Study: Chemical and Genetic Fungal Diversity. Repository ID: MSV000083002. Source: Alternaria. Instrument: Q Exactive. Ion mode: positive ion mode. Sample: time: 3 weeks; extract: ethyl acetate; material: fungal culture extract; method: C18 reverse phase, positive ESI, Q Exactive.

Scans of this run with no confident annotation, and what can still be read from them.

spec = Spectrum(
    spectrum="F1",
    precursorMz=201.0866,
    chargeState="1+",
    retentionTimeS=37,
    msms=[(79.054, 6, "C6H7+"), (86.060, 6, "C4H8NO+"), (93.070, 5, "C7H9+"), (109.101, 3), (115.050, 3), (115.979, 4), (119.085, 4), (121.101, 4), (127.086, 8, "C6H11N2O+ loss of C2H2O3"), (128.950, 2), (131.974, 11), (137.096, 4), (139.073, 4), (139.086, 24, "C7H11N2O+ loss of CH2O3"), (140.070, 20, "C7H10NO2+ loss of CH3NO2"), (147.080, 4), (149.984, 6), (155.081, 100, "C7H11N2O2+ loss of CH2O2"), (156.085, 3), (157.097, 8, "C7H13N2O2+ loss of CO2"), (158.043, 3), (159.969, 6), (165.091, 14), (177.979, 6), (183.076, 74, "C8H11N2O3+ loss of H2O"), (183.100, 8), (184.079, 3), (201.087, 6, "C8H13N2O4+ (precursor)")]
)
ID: Likely formula C8H12N2O4 ([M+H]+, ion C8H13N2O4+). Confidence 0.76.

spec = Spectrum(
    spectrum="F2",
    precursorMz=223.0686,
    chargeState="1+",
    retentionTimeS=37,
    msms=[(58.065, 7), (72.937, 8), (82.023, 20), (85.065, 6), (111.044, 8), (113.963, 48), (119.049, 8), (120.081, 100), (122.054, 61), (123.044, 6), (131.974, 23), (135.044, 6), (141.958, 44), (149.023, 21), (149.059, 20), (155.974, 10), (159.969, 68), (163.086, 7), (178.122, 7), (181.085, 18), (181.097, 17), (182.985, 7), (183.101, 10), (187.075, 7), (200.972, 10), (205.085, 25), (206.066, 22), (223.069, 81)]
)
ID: Ion formula C8H12N2NaO4+; adduct and structure open. This ion alone may not settle the call.

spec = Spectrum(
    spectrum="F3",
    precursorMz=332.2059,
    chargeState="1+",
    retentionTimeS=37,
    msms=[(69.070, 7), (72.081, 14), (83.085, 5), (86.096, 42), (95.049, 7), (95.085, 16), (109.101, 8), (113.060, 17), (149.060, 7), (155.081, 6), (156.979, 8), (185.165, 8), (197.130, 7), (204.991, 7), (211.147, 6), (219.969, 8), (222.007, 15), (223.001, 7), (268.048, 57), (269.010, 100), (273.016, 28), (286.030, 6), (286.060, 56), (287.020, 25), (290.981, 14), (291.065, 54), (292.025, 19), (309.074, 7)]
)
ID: Best ion formula, uncertain: C16H30NO6+. This scan alone may not settle the call.

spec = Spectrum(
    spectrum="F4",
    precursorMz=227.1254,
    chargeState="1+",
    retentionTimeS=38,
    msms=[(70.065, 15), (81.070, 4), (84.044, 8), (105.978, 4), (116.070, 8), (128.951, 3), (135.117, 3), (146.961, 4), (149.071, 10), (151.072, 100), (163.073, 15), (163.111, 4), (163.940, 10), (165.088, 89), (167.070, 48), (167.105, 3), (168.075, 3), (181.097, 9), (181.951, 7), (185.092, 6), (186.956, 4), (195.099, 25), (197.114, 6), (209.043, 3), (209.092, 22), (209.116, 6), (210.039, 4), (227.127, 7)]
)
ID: Mass differences fit CH4O to 195.099. Fragments with one fitting formula: 70.065 C4H8N+. No formula scored well. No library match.

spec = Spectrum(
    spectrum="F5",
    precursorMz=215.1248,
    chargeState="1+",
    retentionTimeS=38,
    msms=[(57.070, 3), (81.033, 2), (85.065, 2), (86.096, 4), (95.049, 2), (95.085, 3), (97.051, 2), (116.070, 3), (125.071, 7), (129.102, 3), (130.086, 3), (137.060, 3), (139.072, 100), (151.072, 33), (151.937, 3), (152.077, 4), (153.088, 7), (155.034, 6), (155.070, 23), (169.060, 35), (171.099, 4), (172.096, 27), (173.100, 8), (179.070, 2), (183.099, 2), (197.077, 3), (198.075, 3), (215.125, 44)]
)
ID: Best ion formula, uncertain: C7H15N6O2+. Confidence 0.59.
Ranked candidates for C7H14N6O2 [M+H]+: 20% 2-N,4-N-bis(methoxymethyl)-1,3,5-triazine-2,4,6-triamine, COCNc1nc(N)nc(NCOC)n1; 9% 2-N,2-N-bis(methoxymethyl)-1,3,5-triazine-2,4,6-triamine, COCN(COC)c1nc(N)nc(N)n1; 71% other

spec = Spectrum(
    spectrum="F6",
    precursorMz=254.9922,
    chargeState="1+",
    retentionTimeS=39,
    msms=[(55.018, 2), (57.070, 4, "C4H9+"), (69.070, 4), (71.085, 2), (74.006, 5, "C2H4NS+"), (81.070, 3), (83.085, 3), (95.085, 3), (102.001, 3), (105.978, 37, "C2H4NS2+"), (113.963, 3), (121.101, 3), (122.027, 7, "C3H8NO2S+"), (129.995, 3), (135.116, 2), (137.949, 3), (142.049, 5), (151.073, 2), (153.999, 9, "C3H8NO2S2+"), (156.011, 4), (174.022, 100, "C6H8NO3S+ loss of H3NS2"), (175.025, 4), (195.113, 9), (203.978, 14, "C6H6NO3S2+ loss of H5NS"), (209.971, 3), (226.998, 3), (237.966, 31, "C6H8NO3S3+ loss of NH3"), (254.993, 8, "C6H11N2O3S3+ (precursor)")]
)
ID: Likely formula C6H10N2O3S3 ([M+H]+, ion C6H11N2O3S3+). Confidence 0.74.
Ranked candidates for C6H10N2O3S3 [M+H]+: 11% NC1CSSSCC(C(=O)O)NC1=O (in silico); 89% other

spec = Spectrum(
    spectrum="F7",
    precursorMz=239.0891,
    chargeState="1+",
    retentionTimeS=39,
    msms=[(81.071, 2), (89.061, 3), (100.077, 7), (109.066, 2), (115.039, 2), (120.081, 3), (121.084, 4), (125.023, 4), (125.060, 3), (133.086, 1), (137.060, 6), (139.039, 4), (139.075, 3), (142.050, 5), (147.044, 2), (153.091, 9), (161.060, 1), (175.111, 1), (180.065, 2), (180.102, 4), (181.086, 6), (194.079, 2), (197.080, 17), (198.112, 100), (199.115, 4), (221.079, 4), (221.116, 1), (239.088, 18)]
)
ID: Best ion formula, uncertain: C10H16NaO5+. This ion alone may not settle the call. Some main peaks are unassigned, so the spectrum may be mixed.

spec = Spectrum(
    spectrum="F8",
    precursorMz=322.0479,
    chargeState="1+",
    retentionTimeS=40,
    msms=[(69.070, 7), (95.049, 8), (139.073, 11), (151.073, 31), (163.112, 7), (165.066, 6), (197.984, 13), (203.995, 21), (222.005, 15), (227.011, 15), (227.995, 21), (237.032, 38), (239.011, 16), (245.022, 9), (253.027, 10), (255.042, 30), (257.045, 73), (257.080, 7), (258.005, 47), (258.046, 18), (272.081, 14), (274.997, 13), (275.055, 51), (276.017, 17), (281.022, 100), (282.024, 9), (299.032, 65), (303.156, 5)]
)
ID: Fragments with one fitting formula: 95.049 C6H7O+, 69.070 C5H9+. No formula scored well. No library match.
